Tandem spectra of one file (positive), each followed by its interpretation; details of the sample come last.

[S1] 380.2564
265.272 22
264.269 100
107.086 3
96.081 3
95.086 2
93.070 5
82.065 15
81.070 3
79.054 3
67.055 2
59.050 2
Likely the lipid SPBP 18:1;O2 (C18H38NO5P, [M+H]+). Much of the strong signal is not assigned to this ion. RT = 282 s

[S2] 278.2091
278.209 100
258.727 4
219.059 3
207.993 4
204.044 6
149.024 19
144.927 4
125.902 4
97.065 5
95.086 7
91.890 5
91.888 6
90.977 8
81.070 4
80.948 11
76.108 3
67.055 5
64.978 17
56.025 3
Composition C15H29NNaO2+; not identified further. This ion alone may not settle the call. RT = 286 s

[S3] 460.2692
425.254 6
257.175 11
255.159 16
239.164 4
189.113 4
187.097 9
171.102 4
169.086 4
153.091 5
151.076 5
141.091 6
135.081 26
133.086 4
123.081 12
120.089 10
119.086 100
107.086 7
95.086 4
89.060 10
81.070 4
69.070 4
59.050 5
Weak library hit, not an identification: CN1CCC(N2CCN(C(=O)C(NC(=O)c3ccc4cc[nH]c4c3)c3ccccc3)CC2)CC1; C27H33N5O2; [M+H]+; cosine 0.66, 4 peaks. Tentative formulas, best first: C26H38NO6+ (score 0.72, explains 91%). If C26H38NO6+: peaks explained: 257.175 C14H25O4+, 255.159 C14H23O4+, 239.164 C14H23O3+, 187.097 C9H15O4+, 171.102 C9H15O3+, 169.086 C9H13O3+, 153.091 C9H13O2+, 151.076 C9H11O2+, 141.091 C8H13O2+, 135.081 C9H11O+, 123.081 C8H11O+, 119.086 C9H11+, 107.086 C8H11+, 59.050 C3H7O+. RT = 287 s

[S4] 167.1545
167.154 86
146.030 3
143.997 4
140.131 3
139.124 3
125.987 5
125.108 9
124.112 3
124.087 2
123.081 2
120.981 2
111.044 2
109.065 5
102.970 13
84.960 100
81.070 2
Ion formula probably C10H19N2+. The call may need more than this one scan. Much of the strong signal is not assigned to this ion. RT = 283 s

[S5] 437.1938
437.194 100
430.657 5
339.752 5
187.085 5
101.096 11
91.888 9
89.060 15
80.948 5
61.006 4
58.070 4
Ion formula probably C24H30NaO6+. A better scan would help confirm this. RT = 287 s

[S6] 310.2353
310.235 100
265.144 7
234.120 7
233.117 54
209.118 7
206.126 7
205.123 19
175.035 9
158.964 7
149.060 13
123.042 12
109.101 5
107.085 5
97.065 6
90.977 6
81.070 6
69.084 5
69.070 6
Composition C16H33NNaO3+; not identified further. This ion alone may not settle the call. RT = 286 s

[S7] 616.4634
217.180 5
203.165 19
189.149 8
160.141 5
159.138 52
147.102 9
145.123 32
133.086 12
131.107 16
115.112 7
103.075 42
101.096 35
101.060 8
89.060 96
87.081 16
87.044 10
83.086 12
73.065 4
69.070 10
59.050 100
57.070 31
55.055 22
Tentatively CCCCCCCCCCOCCOCCOCCOCCOCCOCCOCCOCCOCCOCCO or a related isomer (C30H62O11, [M+NH4]+). Confidence 0.51. RT = 285 s.
Peak assignments: m/z 217.180 C12H25O3+ | m/z 203.165 C11H23O3+ | m/z 189.149 C10H21O3+ | m/z 159.138 C9H19O2+ | m/z 147.102 C7H15O3+ | m/z 145.123 C8H17O2+ | m/z 133.086 C6H13O3+ | m/z 131.107 C7H15O2+ | m/z 115.112 C7H15O+ | m/z 103.075 C5H11O2+ | m/z 101.096 C6H13O+ | m/z 101.060 C5H9O2+ | m/z 89.060 C4H9O2+ | m/z 87.081 C5H11O+ | m/z 87.044 C4H7O2+ | m/z 83.086 C6H11+ | m/z 73.065 C4H9O+ | m/z 69.070 C5H9+ | m/z 59.050 C3H7O+ | m/z 57.070 C4H9+ | m/z 55.055 C4H7+

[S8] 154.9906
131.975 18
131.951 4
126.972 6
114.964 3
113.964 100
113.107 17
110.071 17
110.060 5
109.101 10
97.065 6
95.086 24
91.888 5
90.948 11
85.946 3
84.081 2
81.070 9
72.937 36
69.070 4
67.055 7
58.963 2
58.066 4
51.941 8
Likely iron adduct ion: FeC4H7N2O+. Confidence 0.96. RT = 283 s

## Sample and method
Organism: Homo sapiens
MS platform: Q Exactive
Study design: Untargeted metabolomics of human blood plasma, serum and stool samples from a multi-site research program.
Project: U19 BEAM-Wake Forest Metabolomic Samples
